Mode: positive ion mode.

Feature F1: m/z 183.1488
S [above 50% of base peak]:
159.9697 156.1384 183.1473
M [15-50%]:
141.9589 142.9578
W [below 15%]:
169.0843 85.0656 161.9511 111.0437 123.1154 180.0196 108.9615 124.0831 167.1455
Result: Mass differences fit HCN to 156.1384. Low-mass fragments fit 85.0656 C5H9O+. No confident formula. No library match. tR 4.2 min.

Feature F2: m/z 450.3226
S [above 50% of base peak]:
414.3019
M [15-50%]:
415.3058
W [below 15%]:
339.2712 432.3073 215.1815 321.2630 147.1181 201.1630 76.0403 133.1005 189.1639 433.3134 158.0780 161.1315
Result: [M+H]+ of C26H43NO5; best candidate, uncertain: glycodeoxycholic acid, CC(CCC(=O)NCC(=O)O)C1CCC2C3CCC4CC(O)CCC4(C)C3CC(O)C12C. Likely class: Steroids and steroid derivatives. A better scan would help confirm this. Confidence 0.52. tR 4.9 min.
Structure candidates for C26H43NO5 [M+H]+, most likely first: glycodeoxycholic acid, CC(CCC(=O)NCC(=O)O)C1CCC2C3CCC4CC(O)CCC4(C)C3CC(O)C12C, p=0.52 | Glycohyodeoxycholic acid, CC(CCC(=O)NCC(=O)O)C1CCC2C3CC(O)C4CC(O)CCC4(C)C3CCC12C, p=0.08 | not listed, p=0.40
Fragment ions: 414.3019 = C26H40NO3+ (loss of 2 H2O) | 339.2712 = C24H35O+ | 321.2630 = C17H37O5+ | 147.1181 = C11H15+ | 76.0403 = C2H6NO2+

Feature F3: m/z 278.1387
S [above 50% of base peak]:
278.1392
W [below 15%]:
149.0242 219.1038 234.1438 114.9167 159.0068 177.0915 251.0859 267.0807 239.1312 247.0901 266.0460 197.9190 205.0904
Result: Tentative composition C15H20NO4+. tR 4.5 min.

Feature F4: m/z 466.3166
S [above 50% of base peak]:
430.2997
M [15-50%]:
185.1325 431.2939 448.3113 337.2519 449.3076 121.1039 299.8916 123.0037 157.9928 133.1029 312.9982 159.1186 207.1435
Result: Tentative composition C26H44NO6+. Much of the strong signal is not assigned to this ion. tR 4.5 min.

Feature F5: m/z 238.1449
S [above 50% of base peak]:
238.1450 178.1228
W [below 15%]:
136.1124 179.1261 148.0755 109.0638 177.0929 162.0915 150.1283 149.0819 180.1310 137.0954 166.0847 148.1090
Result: C13H20NO3+; most likely C13H19NO3 as [M+H]+. No structure assigned. Confidence 0.84. tR 4.8 min.
Fragment ions: 238.1450 = precursor | 178.1228 = C11H16NO+ (loss of C2H4O2) | 148.0755 = C9H10NO+ (loss of C4H10O2) | 136.1124 = C9H14N+

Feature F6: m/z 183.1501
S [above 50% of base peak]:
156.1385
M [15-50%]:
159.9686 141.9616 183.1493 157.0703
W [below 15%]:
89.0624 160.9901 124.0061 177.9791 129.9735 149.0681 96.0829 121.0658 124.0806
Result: Ion formula C10H19N2O+; adduct and structure open. A better scan would help confirm this. Much of the strong signal is not assigned to this ion. tR 4.1 min.

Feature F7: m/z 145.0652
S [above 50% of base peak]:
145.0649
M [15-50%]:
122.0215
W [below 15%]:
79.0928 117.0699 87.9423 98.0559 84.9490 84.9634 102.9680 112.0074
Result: Tentative composition C10H9O+. tR 4.3 min.

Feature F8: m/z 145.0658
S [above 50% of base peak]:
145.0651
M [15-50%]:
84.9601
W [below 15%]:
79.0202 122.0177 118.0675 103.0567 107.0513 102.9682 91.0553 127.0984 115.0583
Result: Mass differences fit C2H2O to 103.0567. Low-mass fragments fit 91.0553 C7H7+. Often a marker: 91.0553 (benzyl or tropylium); isomers are possible. No confident formula. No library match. tR 4.2 min.

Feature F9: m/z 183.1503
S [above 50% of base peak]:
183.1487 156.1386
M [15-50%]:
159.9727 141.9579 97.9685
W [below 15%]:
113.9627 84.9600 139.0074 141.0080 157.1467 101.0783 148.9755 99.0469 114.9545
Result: Ion formula C10H19N2O+; adduct and structure open. A better scan would help confirm this. tR 4.2 min.

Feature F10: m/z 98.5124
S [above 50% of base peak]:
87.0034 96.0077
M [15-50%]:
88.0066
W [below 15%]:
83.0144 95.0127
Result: No confident formula. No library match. tR 4.3 min.

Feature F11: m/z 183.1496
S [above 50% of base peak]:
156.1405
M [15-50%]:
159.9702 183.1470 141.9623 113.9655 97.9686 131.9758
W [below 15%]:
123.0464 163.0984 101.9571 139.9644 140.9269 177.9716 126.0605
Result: Ion formula C10H19N2O+; adduct and structure open. A better scan would help confirm this. Much of the strong signal is not assigned to this ion. tR 4.4 min.

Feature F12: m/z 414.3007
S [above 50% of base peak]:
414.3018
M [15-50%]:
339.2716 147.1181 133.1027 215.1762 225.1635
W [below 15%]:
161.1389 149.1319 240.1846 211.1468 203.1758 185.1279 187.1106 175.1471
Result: Ion formula C26H40NO3+; adduct and structure open. May be an in-source fragment. tR 4.8 min.

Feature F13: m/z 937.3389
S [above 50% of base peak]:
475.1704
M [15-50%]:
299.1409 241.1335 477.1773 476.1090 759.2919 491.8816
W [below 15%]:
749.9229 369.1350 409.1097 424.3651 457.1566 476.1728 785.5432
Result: Tentative composition C45H53N4O18+. Likely class: Tetrapyrroles and derivatives. Confidence 0.58. tR 4.7 min.
Structure candidates for C45H52N4O18 [M+H]+, most likely first: Bilirubin diglucuronide, C=CC1=C(C)C(=Cc2[nH]c(Cc3[nH]c(C=C4NC(=O)C(C)=C4C=C)c(C)c3CCC(=O)OC3OC(C(=O)O)C(O)C(O)C3O)c(CCC(=O)OC3OC(C(=O)O)C(O)C(O)C3O)c2C)NC1=O, p=0.22 | C=CC1=C(C)C(=CC2=NC(Cc3[nH]c(C=C4NC(=O)C(C)=C4C=C)c(C)c3CCC(=O)OC3OC(C(=O)O)C(O)C(O)C3O)C(CCC(=O)OC3OC(C(=O)O)C(O)C(O)C3O)=C2C)NC1=O, p=0.04 | not listed, p=0.74
Fragment ions: 299.1409 = C17H19N2O3+ | 241.1335 = C15H17N2O+

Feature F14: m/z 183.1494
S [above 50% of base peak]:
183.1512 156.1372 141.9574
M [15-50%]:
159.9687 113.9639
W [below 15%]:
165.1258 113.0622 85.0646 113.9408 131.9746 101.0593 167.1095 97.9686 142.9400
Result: Ion formula C10H19N2O+; adduct and structure open. A better scan would help confirm this. Much of the strong signal is not assigned to this ion. tR 4.4 min.

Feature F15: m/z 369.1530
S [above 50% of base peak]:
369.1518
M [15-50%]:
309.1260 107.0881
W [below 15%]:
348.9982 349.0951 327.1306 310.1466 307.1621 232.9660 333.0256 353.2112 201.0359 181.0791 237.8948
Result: Tentative composition C16H26NaO8+. A better scan would help confirm this. tR 4.6 min.

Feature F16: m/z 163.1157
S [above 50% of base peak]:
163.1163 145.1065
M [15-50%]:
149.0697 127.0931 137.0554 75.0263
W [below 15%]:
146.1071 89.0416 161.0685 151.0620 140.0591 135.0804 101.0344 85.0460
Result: Tentative composition C8H19OS+. A better scan would help confirm this. tR 4.2 min.

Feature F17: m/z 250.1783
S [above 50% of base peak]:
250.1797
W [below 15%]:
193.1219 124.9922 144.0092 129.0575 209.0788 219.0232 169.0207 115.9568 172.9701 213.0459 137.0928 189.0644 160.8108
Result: Ion formula C13H25NNaO2+; adduct and structure open. Another ion of the same compound would help confirm this. tR 5.0 min.

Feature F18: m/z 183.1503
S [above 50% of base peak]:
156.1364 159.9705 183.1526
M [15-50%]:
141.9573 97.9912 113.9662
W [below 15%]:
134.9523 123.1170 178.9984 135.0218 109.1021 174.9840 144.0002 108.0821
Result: Low-mass fragments fit 123.1170 C9H15+, 109.1021 C8H13+, 108.0821 C7H10N+. No confident formula. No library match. tR 4.2 min.

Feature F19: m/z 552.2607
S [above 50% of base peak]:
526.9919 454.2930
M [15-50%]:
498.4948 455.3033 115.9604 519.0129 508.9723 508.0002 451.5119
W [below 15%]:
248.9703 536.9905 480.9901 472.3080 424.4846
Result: Tentative composition C26H43NNaO8S+. A better scan would help confirm this. Much of the strong signal is not assigned to this ion. tR 4.7 min.

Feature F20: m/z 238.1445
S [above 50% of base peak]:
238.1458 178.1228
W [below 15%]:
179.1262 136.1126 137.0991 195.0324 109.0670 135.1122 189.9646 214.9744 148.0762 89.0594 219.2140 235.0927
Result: C13H20NO3+; most likely C13H19NO3 as [M+H]+. No structure assigned. A better scan would help confirm this. Confidence 0.83. tR 4.8 min.
Fragment ions: 238.1458 = precursor | 178.1228 = C11H16NO+ (loss of C2H4O2) | 136.1126 = C9H14N+

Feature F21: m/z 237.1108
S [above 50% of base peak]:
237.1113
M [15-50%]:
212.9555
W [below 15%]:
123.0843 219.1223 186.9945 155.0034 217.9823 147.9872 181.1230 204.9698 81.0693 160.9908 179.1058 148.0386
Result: Low-mass fragments fit 81.0693 C6H9+. No confident formula. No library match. tR 4.2 min.

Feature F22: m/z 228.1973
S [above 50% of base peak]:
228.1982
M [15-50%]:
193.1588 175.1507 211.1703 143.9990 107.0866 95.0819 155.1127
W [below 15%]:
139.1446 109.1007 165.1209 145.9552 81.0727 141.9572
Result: Mass differences fit NH3 to 211.1703. Low-mass fragments fit 109.1007 C8H13+. No confident formula. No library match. tR 5.0 min.

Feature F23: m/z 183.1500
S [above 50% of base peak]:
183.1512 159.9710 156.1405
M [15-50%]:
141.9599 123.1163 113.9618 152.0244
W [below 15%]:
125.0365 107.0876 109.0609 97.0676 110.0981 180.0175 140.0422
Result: Ion formula C10H19N2O+; adduct and structure open. A better scan would help confirm this. Much of the strong signal is not assigned to this ion. tR 4.2 min.

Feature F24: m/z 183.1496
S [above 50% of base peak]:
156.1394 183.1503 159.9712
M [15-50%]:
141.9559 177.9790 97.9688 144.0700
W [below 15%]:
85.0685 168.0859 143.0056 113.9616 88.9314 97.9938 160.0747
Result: Tentative composition C10H19N2O+. Much of the strong signal is not assigned to this ion. tR 4.3 min.

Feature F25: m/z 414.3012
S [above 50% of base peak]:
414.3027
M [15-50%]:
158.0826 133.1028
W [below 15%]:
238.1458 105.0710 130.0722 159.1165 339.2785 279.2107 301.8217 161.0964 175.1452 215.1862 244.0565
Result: Ion formula C26H40NO3+; adduct and structure open. A better scan would help confirm this. tR 4.7 min.

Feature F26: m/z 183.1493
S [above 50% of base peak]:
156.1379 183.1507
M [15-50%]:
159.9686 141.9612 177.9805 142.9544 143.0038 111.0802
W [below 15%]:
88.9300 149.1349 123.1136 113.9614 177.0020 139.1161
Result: Ion formula C10H19N2O+; adduct and structure open. A better scan would help confirm this. Much of the strong signal is not assigned to this ion. tR 4.4 min.

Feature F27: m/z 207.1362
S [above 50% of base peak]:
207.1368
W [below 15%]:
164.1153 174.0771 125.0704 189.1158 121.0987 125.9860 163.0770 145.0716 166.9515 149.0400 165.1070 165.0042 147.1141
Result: Tentative composition C11H20NaO2+. Another ion of the same compound would help confirm this. tR 4.1 min.

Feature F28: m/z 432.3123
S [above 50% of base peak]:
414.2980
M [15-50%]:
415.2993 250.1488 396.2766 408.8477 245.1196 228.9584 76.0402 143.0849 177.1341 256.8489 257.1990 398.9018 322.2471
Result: Tentative composition C26H42NO4+. A better scan would help confirm this. Much of the strong signal is not assigned to this ion. tR 4.9 min.

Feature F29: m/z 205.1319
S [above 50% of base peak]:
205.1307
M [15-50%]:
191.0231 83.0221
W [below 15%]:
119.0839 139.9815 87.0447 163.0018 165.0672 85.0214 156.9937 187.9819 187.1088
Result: Tentative composition C10H18N2NaO+. A better scan would help confirm this. tR 4.7 min.

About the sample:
Acquired on: maXis 4G
Run details: run type: blank
Data set: Nobel twin study blood plasma
Repository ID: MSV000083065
